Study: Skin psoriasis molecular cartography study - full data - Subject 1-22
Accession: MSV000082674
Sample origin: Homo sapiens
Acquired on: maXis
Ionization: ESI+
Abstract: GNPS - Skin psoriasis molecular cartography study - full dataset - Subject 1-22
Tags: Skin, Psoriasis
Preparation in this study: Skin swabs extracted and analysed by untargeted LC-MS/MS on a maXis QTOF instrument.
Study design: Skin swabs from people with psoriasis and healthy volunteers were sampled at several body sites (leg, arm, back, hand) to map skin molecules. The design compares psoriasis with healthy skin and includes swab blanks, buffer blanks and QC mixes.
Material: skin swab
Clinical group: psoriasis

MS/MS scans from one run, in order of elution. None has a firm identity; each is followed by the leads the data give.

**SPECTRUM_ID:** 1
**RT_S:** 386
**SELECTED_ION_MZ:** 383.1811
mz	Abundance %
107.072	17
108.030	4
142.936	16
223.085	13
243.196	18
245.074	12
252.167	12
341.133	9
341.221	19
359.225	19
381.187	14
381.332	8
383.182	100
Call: Tentative composition C19H23N6O3+.

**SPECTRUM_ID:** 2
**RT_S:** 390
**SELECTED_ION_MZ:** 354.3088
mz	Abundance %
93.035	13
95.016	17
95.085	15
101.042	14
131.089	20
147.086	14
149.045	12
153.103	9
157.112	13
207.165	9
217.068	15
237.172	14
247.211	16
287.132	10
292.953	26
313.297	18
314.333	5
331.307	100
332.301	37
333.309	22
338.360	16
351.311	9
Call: Low-mass fragments fit 153.103 C8H13N2O+, 95.085 C7H11+.

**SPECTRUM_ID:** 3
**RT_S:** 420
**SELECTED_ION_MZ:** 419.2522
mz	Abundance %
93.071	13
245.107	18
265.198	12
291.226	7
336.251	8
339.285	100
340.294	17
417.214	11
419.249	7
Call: Tentatively the lipid PA O-16:0 (C19H41O6P, [M+Na]+). (p = 0.57).
Peak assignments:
  339.285 C19H40NaO3+
  419.249 C19H41NaO6P+ precursor

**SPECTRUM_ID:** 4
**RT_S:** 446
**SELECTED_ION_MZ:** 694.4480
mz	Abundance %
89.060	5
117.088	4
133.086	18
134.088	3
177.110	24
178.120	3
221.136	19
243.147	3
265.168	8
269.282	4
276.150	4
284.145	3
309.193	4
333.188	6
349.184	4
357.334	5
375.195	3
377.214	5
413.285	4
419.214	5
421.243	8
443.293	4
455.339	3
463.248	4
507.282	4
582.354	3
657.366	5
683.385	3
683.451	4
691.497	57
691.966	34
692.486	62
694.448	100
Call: Low-mass fragments fit 133.086 C6H13O3+, 89.060 C4H9O2+.

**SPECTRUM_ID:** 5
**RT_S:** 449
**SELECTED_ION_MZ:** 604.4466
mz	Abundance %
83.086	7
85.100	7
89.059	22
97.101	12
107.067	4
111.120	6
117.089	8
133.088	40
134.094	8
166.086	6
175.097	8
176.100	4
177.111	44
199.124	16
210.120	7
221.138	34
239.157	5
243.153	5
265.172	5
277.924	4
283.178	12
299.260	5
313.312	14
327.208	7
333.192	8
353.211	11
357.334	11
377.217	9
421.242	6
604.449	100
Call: Low-mass fragments fit 97.101 C7H13+, 89.059 C4H9O2+, 85.100 C6H13+, 83.086 C6H11+.

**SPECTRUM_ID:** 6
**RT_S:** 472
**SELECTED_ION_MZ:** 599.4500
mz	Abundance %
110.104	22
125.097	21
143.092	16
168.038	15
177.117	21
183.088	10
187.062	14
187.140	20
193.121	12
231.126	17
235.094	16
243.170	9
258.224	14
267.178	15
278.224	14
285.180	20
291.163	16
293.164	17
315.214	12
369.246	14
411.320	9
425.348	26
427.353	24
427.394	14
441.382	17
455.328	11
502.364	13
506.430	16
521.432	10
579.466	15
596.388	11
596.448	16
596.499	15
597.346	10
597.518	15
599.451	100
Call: Low-mass fragments fit 143.092 C5H11N4O+, 125.097 C8H13O+.

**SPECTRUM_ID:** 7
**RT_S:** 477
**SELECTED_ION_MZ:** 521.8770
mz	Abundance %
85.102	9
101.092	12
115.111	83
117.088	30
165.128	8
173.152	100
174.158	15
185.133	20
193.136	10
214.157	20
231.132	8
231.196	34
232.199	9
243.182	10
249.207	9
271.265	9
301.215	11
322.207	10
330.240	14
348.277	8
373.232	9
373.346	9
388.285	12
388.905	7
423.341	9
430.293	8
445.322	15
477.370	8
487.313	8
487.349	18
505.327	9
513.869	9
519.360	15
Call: Low-mass fragments fit 165.128 C11H17O+, 85.102 C6H13+.

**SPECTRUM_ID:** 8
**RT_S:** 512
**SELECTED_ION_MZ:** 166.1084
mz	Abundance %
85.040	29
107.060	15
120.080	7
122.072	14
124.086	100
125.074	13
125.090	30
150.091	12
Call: Unassigned.
